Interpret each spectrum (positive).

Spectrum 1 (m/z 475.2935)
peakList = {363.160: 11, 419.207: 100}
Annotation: Composition C28H44O4P+; not identified further. This scan alone may not settle the call. Much of the strong signal is not assigned to this ion. RT = 3567 s

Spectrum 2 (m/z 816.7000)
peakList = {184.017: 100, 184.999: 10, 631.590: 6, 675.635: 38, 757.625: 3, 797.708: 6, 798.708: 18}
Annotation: Ion formula probably C47H96N2O6P+. The selected precursor is its M+1 isotope peak. RT = 3593 s

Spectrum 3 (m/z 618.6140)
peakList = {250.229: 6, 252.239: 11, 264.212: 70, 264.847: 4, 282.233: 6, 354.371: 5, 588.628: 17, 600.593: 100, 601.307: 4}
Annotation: Composition C41H80NO2+; not identified further. This scan alone may not settle the call. Much of the strong signal is not assigned to this ion. RT = 3570 s

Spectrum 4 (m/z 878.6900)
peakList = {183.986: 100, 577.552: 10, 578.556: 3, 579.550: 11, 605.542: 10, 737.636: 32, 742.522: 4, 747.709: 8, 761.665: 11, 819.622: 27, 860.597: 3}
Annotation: Ion formula probably C52H97NO7P+. This scan alone may not settle the call. RT = 3587 s

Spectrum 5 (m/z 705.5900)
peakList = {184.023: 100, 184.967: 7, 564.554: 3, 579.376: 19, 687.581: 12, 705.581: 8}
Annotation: Ion formula probably C39H82N2O6P+. RT = 3540 s

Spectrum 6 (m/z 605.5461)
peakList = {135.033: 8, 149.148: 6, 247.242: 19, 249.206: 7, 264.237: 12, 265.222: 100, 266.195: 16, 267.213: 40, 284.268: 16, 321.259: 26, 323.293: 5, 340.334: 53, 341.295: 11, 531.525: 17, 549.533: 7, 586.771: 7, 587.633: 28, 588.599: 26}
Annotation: Ion formula probably C39H73O4+. RT = 3545 s

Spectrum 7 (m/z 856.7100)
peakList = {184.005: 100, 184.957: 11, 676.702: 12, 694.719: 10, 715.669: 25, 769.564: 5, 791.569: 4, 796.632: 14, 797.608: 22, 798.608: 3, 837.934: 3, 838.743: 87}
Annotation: Ion formula probably C50H98NO9+. This scan alone may not settle the call. Much of the strong signal is not assigned to this ion. RT = 3589 s

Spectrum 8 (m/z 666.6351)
peakList = {283.175: 4, 309.294: 3, 542.482: 24, 543.576: 7, 553.492: 3, 554.358: 5, 609.385: 15, 610.401: 49, 630.763: 4, 631.598: 3, 648.623: (100, "C42H82NO3+ loss of H2O"), 649.433: 7}
Annotation: Probably Cer 42:1;O3, C42H83NO4, as [M+H]+. RT = 3563 s

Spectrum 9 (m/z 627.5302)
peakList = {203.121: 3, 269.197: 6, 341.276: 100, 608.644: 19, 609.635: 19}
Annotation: Ion formula probably C41H71O4+. This scan alone may not settle the call. Much of the strong signal is not assigned to this ion. RT = 3552 s

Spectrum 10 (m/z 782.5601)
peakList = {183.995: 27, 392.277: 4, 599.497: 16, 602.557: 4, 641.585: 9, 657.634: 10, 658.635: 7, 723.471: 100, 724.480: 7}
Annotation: Ion formula probably C42H82NNaO8P+. This scan alone may not settle the call. Much of the strong signal is not assigned to this ion. RT = 3577 s

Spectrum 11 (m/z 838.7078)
peakList = {292.250: 3, 646.666: 6, 653.573: (5, "C40H77O6+"), 658.664: 100, 660.655: 11, 676.655: (43, "C44H86NO3+"), 778.605: 4, 779.589: 5, 780.611: 7}
Annotation: Ion formula probably C50H96NO8+. This scan alone may not settle the call. RT = 3594 s

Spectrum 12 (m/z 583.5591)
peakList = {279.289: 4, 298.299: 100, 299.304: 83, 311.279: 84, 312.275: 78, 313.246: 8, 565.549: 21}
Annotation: Ion formula probably C37H75O4+. This scan alone may not settle the call. RT = 3606 s

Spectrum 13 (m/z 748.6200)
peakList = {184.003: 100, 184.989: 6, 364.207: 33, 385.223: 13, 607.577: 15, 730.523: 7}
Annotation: Ion formula probably C42H87NO7P+. This scan alone may not settle the call. RT = 3560 s

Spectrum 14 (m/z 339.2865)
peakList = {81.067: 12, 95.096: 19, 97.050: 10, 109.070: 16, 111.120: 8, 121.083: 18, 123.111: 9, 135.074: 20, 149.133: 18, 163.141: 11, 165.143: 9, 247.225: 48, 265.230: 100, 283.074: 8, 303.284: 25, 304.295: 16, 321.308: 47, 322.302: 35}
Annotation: Ion formula probably C21H39O3+. This scan alone may not settle the call. Much of the strong signal is not assigned to this ion. RT = 3575 s

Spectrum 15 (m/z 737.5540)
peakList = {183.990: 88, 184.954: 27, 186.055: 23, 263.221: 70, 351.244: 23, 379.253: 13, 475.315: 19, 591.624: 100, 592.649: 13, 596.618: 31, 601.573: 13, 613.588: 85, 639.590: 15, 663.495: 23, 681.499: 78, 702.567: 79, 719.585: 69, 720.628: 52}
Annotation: Ion formula probably C42H78N2O6P+. This scan alone may not settle the call. RT = 3555 s

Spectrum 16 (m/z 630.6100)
peakList = {262.215: (57, "C17H28NO+"), 264.222: 25, 280.223: (5, "C17H30NO2+"), 341.271: 3, 342.274: 3, 368.372: 4, 600.620: 16, 612.610: (100, "C42H78NO+ loss of H2O"), 613.585: (5, "C42H77O2+ loss of NH3"), 630.609: (9, "C42H80NO2+ precursor")}
Annotation: A weak lead: Cer 42:2;O2, C42H81NO3, [M+H-H2O]+. This scan alone may not settle the call. RT = 3508 s

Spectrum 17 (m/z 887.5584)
peakList = {282.951: (30, "C6H4O11P+"), 341.366: 3, 502.446: 11, 503.405: (11, "C32H55O4+"), 605.641: 16, 627.562: 100, 645.645: 3, 869.608: 9, 870.375: 3}
Annotation: Ion formula probably C47H84O13P+. This ion alone may not settle the call. RT = 3515 s

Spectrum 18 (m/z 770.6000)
peakList = {184.012: 100, 184.999: (5, "C7H6O4P+"), 628.569: 5, 629.582: (67, "C42H77O3+"), 711.550: 47, 712.557: 3, 727.534: 6, 752.522: 4, 753.546: 6, 770.589: 5}
Annotation: Ion formula probably C44H85NO7P+. This scan alone may not settle the call. RT = 3512 s

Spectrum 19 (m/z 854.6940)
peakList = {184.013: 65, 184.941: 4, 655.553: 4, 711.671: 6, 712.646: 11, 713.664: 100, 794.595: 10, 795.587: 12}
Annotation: Ion formula probably C50H97NO7P+. This scan alone may not settle the call. RT = 3523 s

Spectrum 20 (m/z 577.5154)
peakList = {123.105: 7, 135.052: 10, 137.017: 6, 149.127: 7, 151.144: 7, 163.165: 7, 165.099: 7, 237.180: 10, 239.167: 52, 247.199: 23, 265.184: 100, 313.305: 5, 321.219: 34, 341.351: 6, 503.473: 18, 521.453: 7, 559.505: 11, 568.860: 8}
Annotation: Ion formula probably C37H69O4+. This scan alone may not settle the call. RT = 3533 s

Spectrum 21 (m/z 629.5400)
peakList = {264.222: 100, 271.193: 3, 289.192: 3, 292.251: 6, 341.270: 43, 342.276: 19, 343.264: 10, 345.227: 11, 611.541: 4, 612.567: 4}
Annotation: Ion formula probably C41H73O4+. This scan alone may not settle the call. Much of the strong signal is not assigned to this ion. RT = 3576 s

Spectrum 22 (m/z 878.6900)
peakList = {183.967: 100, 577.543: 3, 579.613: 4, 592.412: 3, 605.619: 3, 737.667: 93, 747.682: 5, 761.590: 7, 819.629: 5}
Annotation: Ion formula probably C52H97NO7P+. This scan alone may not settle the call. RT = 3522 s

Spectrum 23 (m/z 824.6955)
peakList = {184.023: (7, "C7H6NO5+"), 632.671: (5, "C43H86NO+"), 644.673: (100, "C44H86NO+"), 646.677: 11, 662.687: 42, 683.637: 9, 765.599: 20, 766.610: (6, "C45H84NO8+ loss of C4H10")}
Annotation: Probably HexCer 43:2;O2, C49H93NO8, as [M+H]+. This scan alone may not settle the call. RT = 3535 s

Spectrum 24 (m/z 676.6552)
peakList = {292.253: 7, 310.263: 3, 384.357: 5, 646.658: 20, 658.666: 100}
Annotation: Composition C44H86NO3+; not identified further. This scan alone may not settle the call. Much of the strong signal is not assigned to this ion. RT = 3607 s

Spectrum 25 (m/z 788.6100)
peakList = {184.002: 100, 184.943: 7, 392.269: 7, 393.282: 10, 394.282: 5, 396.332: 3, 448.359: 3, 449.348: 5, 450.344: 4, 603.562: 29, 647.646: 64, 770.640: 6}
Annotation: Ion formula probably C44H87NO8P+. This scan alone may not settle the call. RT = 3599 s

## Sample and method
Organism or sample type: Homo sapiens
Acquired on: LTQ Orbitrap Velos
Preparation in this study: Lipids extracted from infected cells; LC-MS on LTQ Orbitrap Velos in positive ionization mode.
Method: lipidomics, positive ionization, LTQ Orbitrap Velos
Time: 72 h post-infection
Dose: MOI 5
Strain: 2B4
Treatment: icSARS-CoV delta ORF6 mutant infection
Material: cells
Title: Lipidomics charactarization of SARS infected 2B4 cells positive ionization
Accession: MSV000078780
